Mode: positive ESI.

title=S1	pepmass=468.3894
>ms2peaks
468.390 → 1.00 [precursor]; 283.175 → 0.47 [C12H27O7+]; 451.361 → 0.17 [C24H51O7+ loss of NH3]; 133.086 → 0.14; 215.907 → 0.14
127.116 → 0.07; 259.899 → 0.07; 173.078 → 0.05; 177.114 → 0.04; 89.059 → 0.04
149.029 → 0.04; 241.888 → 0.02
ID: [M+NH4]+ of C24H50O7; a weak lead is Hexaethylene glycol monododecyl ether, CCCCCCCCCCCCOCCOCCOCCOCCOCCOCCO or something close to it. Observed at 4.7 min.
Chance of each structure for C24H50O7 [M+NH4]+: Hexaethylene glycol monododecyl ether, CCCCCCCCCCCCOCCOCCOCCOCCOCCOCCO (0.26); CCCCCCCCCCC(C)OCCOCCOCCOCCOCCOCCO (in silico) (0.04); CCCCCCCC(CCCC)OCCOCCOCCOCCOCCOCCO (0.03); something else (0.67)

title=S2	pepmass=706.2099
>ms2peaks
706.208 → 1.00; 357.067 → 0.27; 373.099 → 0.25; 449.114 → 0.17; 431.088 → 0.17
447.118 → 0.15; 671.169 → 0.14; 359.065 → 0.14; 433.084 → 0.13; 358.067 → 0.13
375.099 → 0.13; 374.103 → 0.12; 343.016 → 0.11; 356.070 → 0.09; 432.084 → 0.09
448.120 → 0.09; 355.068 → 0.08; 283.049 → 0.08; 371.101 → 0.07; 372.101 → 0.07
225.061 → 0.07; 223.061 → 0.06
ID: Neutral losses: H2O + NH3 to 671.169. Tentative formulas, best first: C29H41NO17P+, score 0.10. Observed at 4.8 min.

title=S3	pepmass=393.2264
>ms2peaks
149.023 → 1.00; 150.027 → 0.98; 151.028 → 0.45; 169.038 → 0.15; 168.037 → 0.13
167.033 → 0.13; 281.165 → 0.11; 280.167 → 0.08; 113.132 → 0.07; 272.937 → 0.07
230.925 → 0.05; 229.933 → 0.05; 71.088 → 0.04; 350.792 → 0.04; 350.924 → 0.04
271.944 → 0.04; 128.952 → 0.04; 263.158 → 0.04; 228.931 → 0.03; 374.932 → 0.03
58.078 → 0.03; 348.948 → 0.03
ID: Tentative composition C22H33O6+. The call may need more than this one scan. Observed at 5.3 min.

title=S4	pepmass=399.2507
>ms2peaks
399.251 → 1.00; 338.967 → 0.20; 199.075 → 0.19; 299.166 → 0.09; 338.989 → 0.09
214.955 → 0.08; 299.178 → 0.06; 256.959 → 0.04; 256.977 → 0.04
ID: Ion formula C18H40O7P+; adduct and structure open. Observed at 6.0 min.

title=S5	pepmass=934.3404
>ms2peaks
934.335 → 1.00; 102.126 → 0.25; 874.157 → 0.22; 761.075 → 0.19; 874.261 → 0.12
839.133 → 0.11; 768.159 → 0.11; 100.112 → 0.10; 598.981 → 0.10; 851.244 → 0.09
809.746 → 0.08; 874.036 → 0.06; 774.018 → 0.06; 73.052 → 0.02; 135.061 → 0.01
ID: Small ions: 102.126 C6H16N+, 100.112 C6H14N+. Observed at 6.3 min.

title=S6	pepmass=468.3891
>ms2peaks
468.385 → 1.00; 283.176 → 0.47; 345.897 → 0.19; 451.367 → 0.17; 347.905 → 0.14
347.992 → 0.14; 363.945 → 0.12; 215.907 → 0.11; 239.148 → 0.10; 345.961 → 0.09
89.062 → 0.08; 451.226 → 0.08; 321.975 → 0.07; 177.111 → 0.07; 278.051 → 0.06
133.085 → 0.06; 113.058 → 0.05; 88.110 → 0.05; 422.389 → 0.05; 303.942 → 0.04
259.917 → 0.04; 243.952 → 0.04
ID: C24H54NO7+; most likely C24H50O7 as [M+NH4]+. No structure assigned. Observed at 6.1 min.

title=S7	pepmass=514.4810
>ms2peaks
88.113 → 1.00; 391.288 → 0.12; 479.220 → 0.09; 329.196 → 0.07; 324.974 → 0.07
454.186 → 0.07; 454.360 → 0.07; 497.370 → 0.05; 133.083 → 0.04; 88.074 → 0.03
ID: Small ions: 88.113 C5H14N+. Tentative formulas, best first: C31H64NO4+, score 0.25. Observed at 5.8 min.

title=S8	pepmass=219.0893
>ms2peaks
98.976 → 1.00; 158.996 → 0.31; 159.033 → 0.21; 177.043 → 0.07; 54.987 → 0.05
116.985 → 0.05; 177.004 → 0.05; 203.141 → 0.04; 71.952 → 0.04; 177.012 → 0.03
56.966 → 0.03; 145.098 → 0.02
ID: Likely metal adduct ion. Observed at 4.6 min.

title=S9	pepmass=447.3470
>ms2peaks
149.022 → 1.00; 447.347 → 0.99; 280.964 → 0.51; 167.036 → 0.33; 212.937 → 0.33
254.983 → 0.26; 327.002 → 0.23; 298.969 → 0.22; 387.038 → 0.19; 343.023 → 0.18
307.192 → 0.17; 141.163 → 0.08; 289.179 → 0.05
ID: C28H47O4+; most likely C28H46O4 as [M+H]+. No structure assigned. Observed at 5.5 min.

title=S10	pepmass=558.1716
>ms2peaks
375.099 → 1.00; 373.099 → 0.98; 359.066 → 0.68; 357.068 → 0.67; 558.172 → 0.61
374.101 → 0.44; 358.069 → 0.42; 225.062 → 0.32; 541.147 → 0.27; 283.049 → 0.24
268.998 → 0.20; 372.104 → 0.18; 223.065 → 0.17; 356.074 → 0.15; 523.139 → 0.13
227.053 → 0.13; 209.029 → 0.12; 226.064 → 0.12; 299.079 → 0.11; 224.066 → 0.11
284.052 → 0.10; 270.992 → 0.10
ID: Neutral losses: NH3 to 541.147, H2O + NH3 to 523.139. Tentative formulas, best first: C26H28N3O11+, score 0.32; C27H32N3O6S2+, score 0.12; C23H32N3O11S+, score 0.10. Observed at 3.1 min.

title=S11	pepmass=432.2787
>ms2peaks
432.278 → 1.00 [precursor]; 415.253 → 0.51 [C18H39O10+ loss of NH3]; 133.085 → 0.12 [C6H13O3+]; 89.059 → 0.05 [C4H9O2+]
ID: Likely Nonaethylene glycol, OCCOCCOCCOCCOCCOCCOCCOCCOCCO or a close isomer (C18H38O10, [M+NH4]+). Observed at 4.6 min.
Chance of each structure for C18H38O10 [M+NH4]+: Nonaethylene glycol, OCCOCCOCCOCCOCCOCCOCCOCCOCCO (0.43); something else (0.57)

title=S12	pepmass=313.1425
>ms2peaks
149.024 → 1.00 [C8H5O3+]; 91.055 → 0.92 [C7H7+]; 313.145 → 0.26 [precursor]; 205.085 → 0.12 [C12H13O3+]; 295.225 → 0.06
98.976 → 0.03; 294.950 → 0.03; 239.070 → 0.03
ID: Likely Benzyl butyl phthalate, CCCCOC(=O)c1ccccc1C(=O)OCc1ccccc1 or a close isomer (C19H20O4, [M+H]+). Likely class: Benzene and substituted derivatives. Observed at 4.5 min.
Chance of each structure for C19H20O4 [M+H]+: Benzyl butyl phthalate, CCCCOC(=O)c1ccccc1C(=O)OCc1ccccc1 (0.45); something else (0.55)

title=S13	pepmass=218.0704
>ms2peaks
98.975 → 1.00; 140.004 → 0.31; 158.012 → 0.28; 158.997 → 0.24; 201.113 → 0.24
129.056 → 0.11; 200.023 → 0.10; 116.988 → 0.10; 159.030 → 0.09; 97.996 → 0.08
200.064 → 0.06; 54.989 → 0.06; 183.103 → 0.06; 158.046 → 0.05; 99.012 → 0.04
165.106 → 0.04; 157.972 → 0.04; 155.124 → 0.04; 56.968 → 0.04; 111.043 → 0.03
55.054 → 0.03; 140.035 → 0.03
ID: Likely calcium adduct ion: CaC7H16NO4+. Observed at 4.5 min.

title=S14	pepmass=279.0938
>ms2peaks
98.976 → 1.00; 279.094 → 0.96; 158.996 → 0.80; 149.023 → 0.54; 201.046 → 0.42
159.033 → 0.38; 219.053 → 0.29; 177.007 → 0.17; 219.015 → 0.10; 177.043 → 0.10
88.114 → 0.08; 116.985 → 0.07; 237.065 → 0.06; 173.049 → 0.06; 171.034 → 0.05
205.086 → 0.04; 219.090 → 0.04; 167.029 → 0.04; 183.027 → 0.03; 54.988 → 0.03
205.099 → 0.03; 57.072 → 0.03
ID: Ion formula C18H16OP+; adduct and structure open. Some main peaks are unassigned, so the spectrum may be mixed. Observed at 5.9 min.

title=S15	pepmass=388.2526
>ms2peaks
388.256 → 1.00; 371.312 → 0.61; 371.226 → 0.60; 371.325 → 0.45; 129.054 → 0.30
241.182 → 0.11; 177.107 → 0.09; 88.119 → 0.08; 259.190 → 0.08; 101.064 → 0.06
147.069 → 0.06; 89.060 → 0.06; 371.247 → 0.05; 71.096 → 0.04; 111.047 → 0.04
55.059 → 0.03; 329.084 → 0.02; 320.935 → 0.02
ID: Tentative composition C16H38NO9+. Observed at 4.6 min.

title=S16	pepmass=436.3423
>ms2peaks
436.342 → 1.00 [precursor]; 149.024 → 0.69 [C8H5O3+]; 391.284 → 0.45 [C24H39O4+ loss of C2H7N]; 419.319 → 0.35 [C26H43O4+ loss of NH3]; 279.156 → 0.19
167.033 → 0.17 [C8H7O4+]; 261.152 → 0.17; 275.162 → 0.10; 419.303 → 0.09; 71.087 → 0.08 [C5H11+]
293.173 → 0.08 [C17H25O4+]; 113.128 → 0.07; 269.868 → 0.07; 229.932 → 0.07; 269.926 → 0.05
401.239 → 0.05; 308.000 → 0.04; 307.196 → 0.04; 287.982 → 0.04; 313.967 → 0.03
127.152 → 0.03; 271.975 → 0.03
ID: Likely Diisononyl phthalate, CC(C)CCCCCCOC(=O)c1ccccc1C(=O)OCCCCCCC(C)C or a close isomer (C26H42O4, [M+NH4]+). This scan alone may not settle the call. Observed at 5.1 min.
Chance of each structure for C26H42O4 [M+NH4]+: Diisononyl phthalate, CC(C)CCCCCCOC(=O)c1ccccc1C(=O)OCCCCCCC(C)C (0.71); Bis(3,5,5-trimethylhexyl) phthalate, CC(CCOC(=O)c1ccccc1C(=O)OCCC(C)CC(C)(C)C)CC(C)(C)C (0.06); Dinonyl phthalate, CCCCCCCCCOC(=O)c1ccccc1C(=O)OCCCCCCCCC (0.03); something else (0.20)

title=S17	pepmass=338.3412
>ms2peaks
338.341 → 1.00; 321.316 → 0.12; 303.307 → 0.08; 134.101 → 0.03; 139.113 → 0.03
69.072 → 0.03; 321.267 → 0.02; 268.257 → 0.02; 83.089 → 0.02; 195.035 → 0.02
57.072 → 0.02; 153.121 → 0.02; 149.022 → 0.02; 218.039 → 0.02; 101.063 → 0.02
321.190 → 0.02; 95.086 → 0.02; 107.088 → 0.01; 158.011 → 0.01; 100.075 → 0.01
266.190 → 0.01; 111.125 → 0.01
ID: Tentatively the lipid FA 22:1 amide (C22H43NO, [M+H]+). Observed at 4.6 min.

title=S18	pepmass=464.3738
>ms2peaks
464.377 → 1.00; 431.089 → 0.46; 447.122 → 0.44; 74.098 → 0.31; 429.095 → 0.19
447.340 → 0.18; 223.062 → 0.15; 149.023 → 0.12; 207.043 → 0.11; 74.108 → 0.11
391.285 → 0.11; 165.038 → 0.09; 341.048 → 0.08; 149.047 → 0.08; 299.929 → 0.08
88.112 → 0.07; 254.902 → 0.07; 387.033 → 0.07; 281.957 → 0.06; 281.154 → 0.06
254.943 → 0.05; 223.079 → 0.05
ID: Small ions: 88.112 C5H14N+, 74.098 C4H12N+. Observed at 5.3 min.

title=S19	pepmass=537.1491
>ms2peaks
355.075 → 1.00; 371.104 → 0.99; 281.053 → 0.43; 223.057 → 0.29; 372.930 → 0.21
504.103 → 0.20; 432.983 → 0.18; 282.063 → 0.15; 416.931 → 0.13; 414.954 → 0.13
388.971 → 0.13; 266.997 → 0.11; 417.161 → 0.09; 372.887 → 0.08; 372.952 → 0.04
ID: Likely siloxane background ion. Observed at 3.1 min.

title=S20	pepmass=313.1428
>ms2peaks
149.023 → 1.00 [C8H5O3+]; 91.054 → 0.67 [C7H7+]; 313.143 → 0.42 [precursor]; 205.085 → 0.26 [C12H13O3+]; 65.039 → 0.10 [C5H5+]
91.068 → 0.10; 295.222 → 0.07; 239.069 → 0.06 [C15H11O3+ loss of C4H10O]; 271.938 → 0.05; 192.919 → 0.03
156.939 → 0.03
ID: Likely Benzyl butyl phthalate, CCCCOC(=O)c1ccccc1C(=O)OCc1ccccc1 or a close isomer (C19H20O4, [M+H]+). Observed at 6.0 min.
Chance of each structure for C19H20O4 [M+H]+: Benzyl butyl phthalate, CCCCOC(=O)c1ccccc1C(=O)OCc1ccccc1 (0.45); something else (0.55)

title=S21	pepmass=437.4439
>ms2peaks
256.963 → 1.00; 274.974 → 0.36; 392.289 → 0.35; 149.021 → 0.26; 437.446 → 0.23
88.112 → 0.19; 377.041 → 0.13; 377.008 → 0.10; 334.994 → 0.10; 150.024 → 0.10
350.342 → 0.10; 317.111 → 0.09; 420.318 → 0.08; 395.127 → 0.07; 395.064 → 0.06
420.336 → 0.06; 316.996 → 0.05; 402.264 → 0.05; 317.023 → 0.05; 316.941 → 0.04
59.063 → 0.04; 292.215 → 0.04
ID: Tentative composition C28H57N2O+. This scan alone may not settle the call. Some main peaks are unassigned, so the spectrum may be mixed. Observed at 4.7 min.

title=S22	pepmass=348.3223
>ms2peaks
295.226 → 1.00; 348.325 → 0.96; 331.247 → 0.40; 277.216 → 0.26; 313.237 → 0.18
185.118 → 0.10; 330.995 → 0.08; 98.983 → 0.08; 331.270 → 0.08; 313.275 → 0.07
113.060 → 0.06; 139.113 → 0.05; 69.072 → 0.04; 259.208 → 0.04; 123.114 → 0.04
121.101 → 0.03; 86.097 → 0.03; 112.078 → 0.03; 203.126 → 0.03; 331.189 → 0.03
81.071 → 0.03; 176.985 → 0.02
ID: Tentative composition C23H42NO+. Some main peaks are unassigned, so the spectrum may be mixed. Observed at 5.0 min.

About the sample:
Organism or sample type: Homo sapiens
This injection: run type: standard; material: lipid standards
Title: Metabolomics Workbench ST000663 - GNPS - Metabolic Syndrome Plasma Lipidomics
Keywords: Metabolomics Workbench, ST000663, MS analysis
